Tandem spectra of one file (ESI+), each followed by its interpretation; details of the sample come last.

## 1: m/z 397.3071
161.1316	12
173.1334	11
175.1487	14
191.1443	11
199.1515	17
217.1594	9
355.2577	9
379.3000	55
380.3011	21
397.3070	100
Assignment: Ion formula probably C27H41O2+. A better scan would help confirm this. RT = 6.3 min

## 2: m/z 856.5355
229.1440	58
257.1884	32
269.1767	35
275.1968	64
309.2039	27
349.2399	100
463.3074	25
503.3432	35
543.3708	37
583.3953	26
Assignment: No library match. No confident formula. RT = 6.7 min

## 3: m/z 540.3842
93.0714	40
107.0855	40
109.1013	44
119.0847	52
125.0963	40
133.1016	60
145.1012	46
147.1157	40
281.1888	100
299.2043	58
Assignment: Likely formula C30H50O7 ([M+NH4]+, ion C30H54NO7+). A better scan would help confirm this. Estimated probability 0.84. RT = 6.7 min.
Assigned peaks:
- 107.0855 = C8H11+
- 109.1013 = C8H13+
- 119.0847 = C9H11+
- 125.0963 = C8H13O+
- 281.1888 = C20H25O+

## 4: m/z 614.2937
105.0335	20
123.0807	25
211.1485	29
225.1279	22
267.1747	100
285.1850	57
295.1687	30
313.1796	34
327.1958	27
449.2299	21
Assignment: [M+NH4]+ of C33H40O10; a weak lead is C=C1C(OC(C)=O)CC(=O)C(C)(C)C=CC(C)C(=O)C2(OC(C)=O)CC(C)C(OC(=O)c3ccccc3)C2C1OC(C)=O or something close to it. Likely class: Prenol lipids. Estimated probability 0.51. RT = 6.7 min.
Assigned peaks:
- 105.0335 = C7H5O+
- 123.0807 = C8H11O+
- 211.1485 = C16H19+
- 225.1279 = C16H17O+
- 267.1747 = C19H23O+
- 285.1850 = C19H25O2+
- 295.1687 = C20H23O2+
- 313.1796 = C20H25O3+
- 327.1958 = C21H27O3+
- 449.2299 = C28H33O5+

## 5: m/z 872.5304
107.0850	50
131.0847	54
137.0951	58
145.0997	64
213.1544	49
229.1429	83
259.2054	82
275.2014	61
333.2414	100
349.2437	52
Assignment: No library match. No confident formula. Fragments with one fitting formula: 131.0847 C10H11+, 107.0850 C8H11+. RT = 6.8 min

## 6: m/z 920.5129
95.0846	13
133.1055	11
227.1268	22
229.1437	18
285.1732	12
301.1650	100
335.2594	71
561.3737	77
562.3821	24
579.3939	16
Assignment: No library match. No confident formula. Fragments with one fitting formula: 95.0846 C7H11+. RT = 6.8 min

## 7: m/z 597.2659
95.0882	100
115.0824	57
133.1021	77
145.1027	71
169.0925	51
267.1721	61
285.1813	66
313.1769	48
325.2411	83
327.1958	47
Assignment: Ion formula probably C33H41O10+. Another ion of the same compound would help confirm this. Some main peaks are unassigned, so the spectrum may be mixed. RT = 6.8 min

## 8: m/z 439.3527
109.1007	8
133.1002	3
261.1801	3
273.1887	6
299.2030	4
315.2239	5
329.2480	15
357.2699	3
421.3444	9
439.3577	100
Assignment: Composition C30H47O2+; not identified further. RT = 6.9 min

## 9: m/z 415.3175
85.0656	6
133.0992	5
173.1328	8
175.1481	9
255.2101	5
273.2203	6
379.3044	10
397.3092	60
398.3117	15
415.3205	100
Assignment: Likely formula C27H42O3 ([M+H]+, ion C27H43O3+). Estimated probability 0.82. RT = 6.9 min.
Assigned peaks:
- 173.1328 = C13H17+
- 175.1481 = C13H19+
- 255.2101 = C19H27+
- 273.2203 = C19H29O+
- 397.3092 = C27H41O2+ (H2O lost)
- 415.3205 = C27H43O3+ precursor

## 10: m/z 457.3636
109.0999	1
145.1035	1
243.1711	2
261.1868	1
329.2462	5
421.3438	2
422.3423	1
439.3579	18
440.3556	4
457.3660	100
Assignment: Likely formula C30H48O3 ([M+H]+, ion C30H49O3+). Estimated probability 0.80. RT = 6.9 min.
Assigned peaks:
- 109.0999 = C8H13+
- 329.2462 = C22H33O2+
- 421.3438 = C30H45O+ (2 H2O lost)
- 439.3579 = C30H47O2+ (H2O lost)
- 457.3660 = C30H49O3+ precursor

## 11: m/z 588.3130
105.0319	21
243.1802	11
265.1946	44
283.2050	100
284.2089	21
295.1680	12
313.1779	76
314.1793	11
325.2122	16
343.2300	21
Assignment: Ion formula probably C32H46NO9+. Estimated probability 0.58. RT = 6.9 min.
Assigned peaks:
- 265.1946 = C20H25+
- 283.2050 = C20H27O+
- 295.1680 = C20H23O2+
- 313.1779 = C20H25O3+
- 343.2300 = C25H29N+•

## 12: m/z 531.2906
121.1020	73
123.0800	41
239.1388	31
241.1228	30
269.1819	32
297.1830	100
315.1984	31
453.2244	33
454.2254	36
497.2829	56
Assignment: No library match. No confident formula. RT = 7.0 min

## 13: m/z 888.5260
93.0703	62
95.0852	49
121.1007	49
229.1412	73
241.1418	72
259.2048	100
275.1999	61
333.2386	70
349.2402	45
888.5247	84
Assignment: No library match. No confident formula. Fragments with one fitting formula: 95.0852 C7H11+, 93.0703 C7H9+. RT = 7.1 min

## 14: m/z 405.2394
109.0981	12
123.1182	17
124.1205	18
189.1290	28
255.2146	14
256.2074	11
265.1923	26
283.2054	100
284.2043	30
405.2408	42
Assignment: Ion formula probably C27H33O3+. RT = 7.2 min

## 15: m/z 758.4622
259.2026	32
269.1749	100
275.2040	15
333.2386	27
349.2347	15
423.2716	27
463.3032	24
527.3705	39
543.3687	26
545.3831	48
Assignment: Ion formula probably C39H68NO13+. A better scan would help confirm this. Estimated probability 0.67. RT = 7.2 min.
Assigned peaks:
- 269.1749 = C15H25O4+
- 349.2347 = C21H33O4+
- 423.2716 = C24H39O6+
- 463.3032 = C27H43O6+
- 545.3831 = C33H53O6+

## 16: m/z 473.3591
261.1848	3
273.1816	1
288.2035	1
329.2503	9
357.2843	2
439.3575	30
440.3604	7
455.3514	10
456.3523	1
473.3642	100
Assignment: Composition C30H49O4+; not identified further. A better scan would help confirm this. RT = 7.3 min

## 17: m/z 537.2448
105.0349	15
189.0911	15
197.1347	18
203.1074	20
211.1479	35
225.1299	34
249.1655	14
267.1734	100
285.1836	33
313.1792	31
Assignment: Ion formula probably C31H37O8+. Estimated probability 0.81. RT = 7.3 min.
Assigned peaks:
- 189.0911 = C12H13O2+
- 203.1074 = C13H15O2+
- 211.1479 = C16H19+
- 267.1734 = C19H23O+
- 285.1836 = C19H25O2+
- 313.1792 = C20H25O3+

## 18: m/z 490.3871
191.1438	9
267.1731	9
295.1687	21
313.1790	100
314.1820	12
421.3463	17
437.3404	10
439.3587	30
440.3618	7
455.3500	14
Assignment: Likely formula C30H48O4 ([M+NH4]+, ion C30H52NO4+). Some main peaks are unassigned, so the spectrum may be mixed. RT = 7.3 min

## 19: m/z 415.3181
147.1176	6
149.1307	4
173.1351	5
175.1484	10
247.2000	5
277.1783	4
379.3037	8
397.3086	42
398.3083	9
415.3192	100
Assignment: Composition C27H43O3+; not identified further. A better scan would help confirm this. Estimated probability 0.98. RT = 7.4 min.
Assigned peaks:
- 175.1484 = C13H19+
- 277.1783 = C17H25O3+
- 397.3086 = C27H41O2+ (H2O lost)
- 415.3192 = C27H43O3+ precursor

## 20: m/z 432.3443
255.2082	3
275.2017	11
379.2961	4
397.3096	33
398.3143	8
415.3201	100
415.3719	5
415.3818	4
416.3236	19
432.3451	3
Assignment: Ion formula probably C27H46NO3+. Another ion of the same compound would help confirm this. Estimated probability 0.60. RT = 7.4 min.
Assigned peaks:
- 379.2961 = C27H39O+ (2 H2O + NH3 lost)
- 397.3096 = C27H41O2+ (H2O + NH3 lost)
- 415.3201 = C27H43O3+ (NH3 lost)
- 432.3451 = C27H46NO3+ precursor

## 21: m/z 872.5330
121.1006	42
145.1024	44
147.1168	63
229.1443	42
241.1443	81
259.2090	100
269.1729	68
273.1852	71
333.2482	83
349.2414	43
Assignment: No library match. No confident formula. RT = 7.4 min

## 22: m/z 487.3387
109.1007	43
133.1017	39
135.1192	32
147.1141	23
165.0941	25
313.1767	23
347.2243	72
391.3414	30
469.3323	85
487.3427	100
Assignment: Composition C30H47O5+; not identified further. A better scan would help confirm this. RT = 7.5 min

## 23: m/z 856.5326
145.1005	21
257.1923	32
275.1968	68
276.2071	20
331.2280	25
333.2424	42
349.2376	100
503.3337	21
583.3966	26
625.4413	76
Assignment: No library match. No confident formula. RT = 7.5 min

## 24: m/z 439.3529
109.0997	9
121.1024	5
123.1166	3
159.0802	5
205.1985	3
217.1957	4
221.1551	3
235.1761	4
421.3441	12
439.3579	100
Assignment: Composition C30H47O2+; not identified further. RT = 7.7 min

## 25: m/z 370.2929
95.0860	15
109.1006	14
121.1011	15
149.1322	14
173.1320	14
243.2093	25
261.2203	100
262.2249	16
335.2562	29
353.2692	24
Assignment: Likely formula C21H36O4 ([M+NH4]+, ion C21H40NO4+). Estimated probability 1.00. RT = 7.9 min.
Assigned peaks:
- 95.0860 = C7H11+
- 109.1006 = C8H13+
- 149.1322 = C11H17+
- 173.1320 = C13H17+
- 243.2093 = C18H27+
- 261.2203 = C18H29O+
- 335.2562 = C21H35O3+ (H2O + NH3 lost)
- 353.2692 = C21H37O4+ (NH3 lost)

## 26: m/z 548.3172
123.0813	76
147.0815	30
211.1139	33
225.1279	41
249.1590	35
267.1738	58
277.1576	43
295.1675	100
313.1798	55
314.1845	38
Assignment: Ion formula probably C30H46NO8+. Estimated probability 0.84. RT = 7.9 min.
Assigned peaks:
- 225.1279 = C16H17O+
- 267.1738 = C19H23O+
- 277.1576 = C20H21O+
- 295.1675 = C20H23O2+
- 313.1798 = C20H25O3+

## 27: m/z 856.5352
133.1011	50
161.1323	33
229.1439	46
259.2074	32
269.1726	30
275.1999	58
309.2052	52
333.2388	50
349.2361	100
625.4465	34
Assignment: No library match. No confident formula. RT = 7.9 min

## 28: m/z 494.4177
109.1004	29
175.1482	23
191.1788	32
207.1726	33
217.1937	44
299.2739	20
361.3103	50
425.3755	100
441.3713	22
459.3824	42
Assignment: Likely formula C30H52O4 ([M+NH4]+, ion C30H56NO4+). Likely class: Prenol lipids. Estimated probability 0.99. RT = 7.9 min.
Assigned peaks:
- 109.1004 = C8H13+
- 175.1482 = C13H19+
- 191.1788 = C14H23+
- 207.1726 = C14H23O+
- 217.1937 = C16H25+
- 361.3103 = C24H41O2+
- 441.3713 = C30H49O2+ (2 H2O + NH3 lost)
- 459.3824 = C30H51O3+ (H2O + NH3 lost)

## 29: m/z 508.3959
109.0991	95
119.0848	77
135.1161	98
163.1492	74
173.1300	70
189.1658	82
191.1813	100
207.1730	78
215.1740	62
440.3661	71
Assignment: Composition C30H54NO5+; not identified further. A better scan would help confirm this. RT = 8.0 min

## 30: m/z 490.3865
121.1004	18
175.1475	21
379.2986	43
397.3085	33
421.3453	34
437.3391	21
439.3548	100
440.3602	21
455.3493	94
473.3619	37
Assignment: Ion formula probably C30H52NO4+. Estimated probability 0.75. RT = 8.0 min.
Assigned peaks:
- 175.1475 = C13H19+
- 379.2986 = C27H39O+
- 397.3085 = C27H41O2+ (C3H11NO2 lost)
- 437.3391 = C30H45O2+ (2 H2O + NH3 lost)
- 455.3493 = C30H47O3+ (H2O + NH3 lost)
- 473.3619 = C30H49O4+ (NH3 lost)

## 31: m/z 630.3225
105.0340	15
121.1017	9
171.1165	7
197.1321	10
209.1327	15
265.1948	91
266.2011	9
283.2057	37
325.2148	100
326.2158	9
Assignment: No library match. Ranked ion formulas (unconfirmed): C29H53NNaO10S+ (score 0.10, explains 94%). Fragments with one fitting formula: 171.1165 C13H15+. RT = 8.1 min

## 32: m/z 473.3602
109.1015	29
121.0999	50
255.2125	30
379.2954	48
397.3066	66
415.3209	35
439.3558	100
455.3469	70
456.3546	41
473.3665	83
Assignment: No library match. No confident formula. Fragments with one fitting formula: 109.1015 C8H13+. RT = 8.1 min

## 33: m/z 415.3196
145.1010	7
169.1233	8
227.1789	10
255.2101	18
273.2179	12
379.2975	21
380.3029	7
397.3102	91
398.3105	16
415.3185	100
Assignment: Likely formula C27H42O3 ([M+H]+, ion C27H43O3+). Estimated probability 0.71. RT = 8.1 min.
Assigned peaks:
- 227.1789 = C17H23+
- 255.2101 = C19H27+
- 379.2975 = C27H39O+ (2 H2O lost)
- 397.3102 = C27H41O2+ (H2O lost)
- 415.3185 = C27H43O3+ precursor

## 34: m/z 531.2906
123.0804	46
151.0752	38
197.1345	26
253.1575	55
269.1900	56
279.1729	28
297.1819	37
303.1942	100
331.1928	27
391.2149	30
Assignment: Ion formula probably C30H43O8+. Estimated probability 0.54. RT = 8.2 min.
Assigned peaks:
- 123.0804 = C8H11O+
- 151.0752 = C9H11O2+
- 253.1575 = C18H21O+
- 269.1900 = C19H25O+
- 279.1729 = C20H23O+
- 303.1942 = C19H27O3+

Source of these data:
Source given for the study: eudicotyledons
MS platform: Maxis II q-TOF
Preparation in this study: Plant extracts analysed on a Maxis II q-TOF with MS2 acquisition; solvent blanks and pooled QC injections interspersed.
Study: Various plant parts
Tags: Euphorbia, LC-MS
